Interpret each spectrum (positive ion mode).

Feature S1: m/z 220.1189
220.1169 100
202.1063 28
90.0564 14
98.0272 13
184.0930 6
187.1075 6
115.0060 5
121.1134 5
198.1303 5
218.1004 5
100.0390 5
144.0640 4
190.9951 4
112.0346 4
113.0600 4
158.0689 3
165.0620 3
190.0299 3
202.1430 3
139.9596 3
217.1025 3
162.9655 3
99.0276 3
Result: Small ions: 113.0600 C6H9O2+, 100.0390 C4H6NO2+. No formula scored well. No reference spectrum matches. Observed at 61 s.

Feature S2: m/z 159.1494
159.1499 100 precursor
142.1232 25 C8H16NO+
86.0958 19 C5H12N+
103.1247 2
86.0592 2
142.0860 1
100.0622 1
87.0981 1
114.9726 1
134.9839 1
90.0511 1
96.0788 1
143.1243 1
Result: C8H19N2O+; most likely C8H18N2O as [M+H]+. No structure assigned. This scan alone may not settle the call. Observed at 32 s.
Ranked candidates for C8H18N2O [M+H]+: C3:0 Cadaverine, CCC(=O)NCCCCCN (0.16); other (0.84)

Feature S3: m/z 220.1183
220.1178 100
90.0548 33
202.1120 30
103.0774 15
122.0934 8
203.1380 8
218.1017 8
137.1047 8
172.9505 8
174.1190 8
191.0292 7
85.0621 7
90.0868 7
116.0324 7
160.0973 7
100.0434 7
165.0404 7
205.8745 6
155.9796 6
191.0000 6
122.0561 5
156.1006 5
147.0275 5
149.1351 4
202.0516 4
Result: C9H18NO5+; most likely C9H17NO5 as [M+H]+. No structure assigned. Observed at 65 s.

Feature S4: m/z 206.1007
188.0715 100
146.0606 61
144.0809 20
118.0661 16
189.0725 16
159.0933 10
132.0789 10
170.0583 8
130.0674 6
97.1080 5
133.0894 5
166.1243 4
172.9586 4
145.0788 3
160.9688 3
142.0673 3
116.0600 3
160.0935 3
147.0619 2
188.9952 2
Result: [M+H]+ of C11H12N2O2, probably Tryptophan, NC(Cc1c[nH]c2ccccc12)C(=O)O. Likely class: Indoles and derivatives. What was isolated is the M+1 isotope of that ion. Observed at 98 s.

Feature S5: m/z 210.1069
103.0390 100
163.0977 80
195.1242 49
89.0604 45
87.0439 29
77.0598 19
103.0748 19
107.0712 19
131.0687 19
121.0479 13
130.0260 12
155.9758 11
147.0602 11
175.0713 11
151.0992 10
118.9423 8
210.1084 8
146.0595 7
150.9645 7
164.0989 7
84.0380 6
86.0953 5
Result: Small ions: 103.0390 C4H7O3+, 77.0598 C3H9O2+. No formula scored well. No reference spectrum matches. Observed at 64 s.

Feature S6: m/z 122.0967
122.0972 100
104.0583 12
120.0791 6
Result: Tentative composition C8H12N+. This scan alone may not settle the call. Observed at 52 s.

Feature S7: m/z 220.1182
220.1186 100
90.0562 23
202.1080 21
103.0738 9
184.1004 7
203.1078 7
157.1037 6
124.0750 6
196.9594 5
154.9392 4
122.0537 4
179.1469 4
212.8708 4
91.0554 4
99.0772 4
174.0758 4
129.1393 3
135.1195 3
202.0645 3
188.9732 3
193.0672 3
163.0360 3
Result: C9H18NO5+; most likely C9H17NO5 as [M+H]+. No structure assigned. Observed at 60 s.

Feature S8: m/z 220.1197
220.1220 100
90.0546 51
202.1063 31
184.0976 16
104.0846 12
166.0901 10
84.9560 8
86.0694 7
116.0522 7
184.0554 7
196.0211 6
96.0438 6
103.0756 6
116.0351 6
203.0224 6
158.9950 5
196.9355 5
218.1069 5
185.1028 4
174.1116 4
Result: Mass differences fit 2 H2O to 184.0976. Small ions: 116.0351 C4H6NO3+, 103.0756 C5H11O2+. No formula scored well. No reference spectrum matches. Observed at 63 s.

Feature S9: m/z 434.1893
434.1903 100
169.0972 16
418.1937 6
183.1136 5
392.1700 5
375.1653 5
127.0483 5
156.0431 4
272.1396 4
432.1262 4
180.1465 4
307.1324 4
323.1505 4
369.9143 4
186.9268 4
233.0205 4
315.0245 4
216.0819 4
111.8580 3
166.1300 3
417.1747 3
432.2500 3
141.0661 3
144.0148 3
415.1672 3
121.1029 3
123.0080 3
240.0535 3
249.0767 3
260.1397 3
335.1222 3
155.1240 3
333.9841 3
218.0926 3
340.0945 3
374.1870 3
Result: Small ions: 141.0661 C6H9N2O2+. No formula scored well. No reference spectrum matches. Observed at 47 s.

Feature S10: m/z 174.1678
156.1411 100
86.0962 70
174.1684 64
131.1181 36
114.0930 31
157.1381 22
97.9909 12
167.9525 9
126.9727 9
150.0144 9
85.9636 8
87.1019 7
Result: No formula scored well. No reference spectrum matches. Observed at 49 s.

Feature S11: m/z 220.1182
220.1177 100 precursor
202.1076 38 C9H16NO4+
90.0552 18 C3H8NO2+
116.0373 12
184.0970 12 C9H14NO3+
202.1461 10
203.1230 9
113.0570 9
122.0575 9
178.1237 8
85.0627 6
126.0576 6
95.0494 6 C6H7O+
142.0814 5
118.0408 5 C8H6O+•
204.1077 5
202.9501 5
162.1566 4
Result: C9H18NO5+; most likely C9H17NO5 as [M+H]+. No structure assigned. Observed at 59 s.
Ranked candidates for C9H17NO5 [M+H]+: pantothenic acid, CC(C)(CO)C(O)C(=O)NCCC(=O)O (0.33); other (0.67)

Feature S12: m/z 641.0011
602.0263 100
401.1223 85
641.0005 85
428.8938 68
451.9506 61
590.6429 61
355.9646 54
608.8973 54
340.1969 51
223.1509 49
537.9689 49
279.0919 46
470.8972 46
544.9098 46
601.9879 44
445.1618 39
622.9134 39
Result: Reads as inorganic or metal-containing ion. Observed at 74 s.

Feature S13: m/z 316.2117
122.0974 100 C8H12N+
105.0711 15 C8H9+
243.0573 12
136.9541 11
255.2241 10
89.0583 9
289.1190 9
210.0107 9
234.1130 9
195.0673 8
224.0178 8
279.2338 7
234.0407 7
247.9058 7
300.2560 6
123.0917 5
218.9786 5
Result: Tentative composition C16H30NO5+. Observed at 68 s.

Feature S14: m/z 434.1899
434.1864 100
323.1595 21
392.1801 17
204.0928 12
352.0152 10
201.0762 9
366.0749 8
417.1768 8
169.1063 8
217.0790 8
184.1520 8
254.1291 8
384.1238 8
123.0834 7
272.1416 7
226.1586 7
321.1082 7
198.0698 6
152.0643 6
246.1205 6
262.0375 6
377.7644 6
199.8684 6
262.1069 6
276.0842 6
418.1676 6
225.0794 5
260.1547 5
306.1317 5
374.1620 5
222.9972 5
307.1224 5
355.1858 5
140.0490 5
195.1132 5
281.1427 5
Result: Mass differences fit C2H2O to 392.1801. No formula scored well. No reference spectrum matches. Observed at 44 s.

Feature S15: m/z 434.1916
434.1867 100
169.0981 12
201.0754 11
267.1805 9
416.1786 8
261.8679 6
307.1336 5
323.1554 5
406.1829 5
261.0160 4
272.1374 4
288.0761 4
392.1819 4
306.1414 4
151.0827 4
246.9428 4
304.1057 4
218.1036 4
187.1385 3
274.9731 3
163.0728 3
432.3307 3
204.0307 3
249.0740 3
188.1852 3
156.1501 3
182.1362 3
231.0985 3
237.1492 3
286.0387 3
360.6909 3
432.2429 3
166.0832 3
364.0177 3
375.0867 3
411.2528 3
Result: Mass differences fit C2H2O to 392.1819. Small ions: 169.0981 C8H13N2O2+, 156.1501 C8H18N3+. No formula scored well. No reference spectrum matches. Observed at 46 s.

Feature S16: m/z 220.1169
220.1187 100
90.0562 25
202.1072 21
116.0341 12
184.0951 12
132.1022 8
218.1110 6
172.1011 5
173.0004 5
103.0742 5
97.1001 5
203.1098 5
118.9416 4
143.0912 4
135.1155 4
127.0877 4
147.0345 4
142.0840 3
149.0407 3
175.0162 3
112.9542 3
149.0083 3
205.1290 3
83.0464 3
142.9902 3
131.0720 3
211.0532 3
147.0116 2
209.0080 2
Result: Mass differences fit H2O to 202.1072, 2 H2O to 184.0951. Small ions: 132.1022 C6H14NO2+, 116.0341 C4H6NO3+. No formula scored well. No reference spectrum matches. Observed at 66 s.

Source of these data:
Organism or sample type: Homo sapiens
Mass spectrometer: maXis impact HD
Material: stool (fecal swab)
Extract: 90% ethanol-water
Method: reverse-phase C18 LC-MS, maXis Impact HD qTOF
Data set: American Gut Phase 1 - Metabolomics
Tags: human, stool, fecal, metabolome
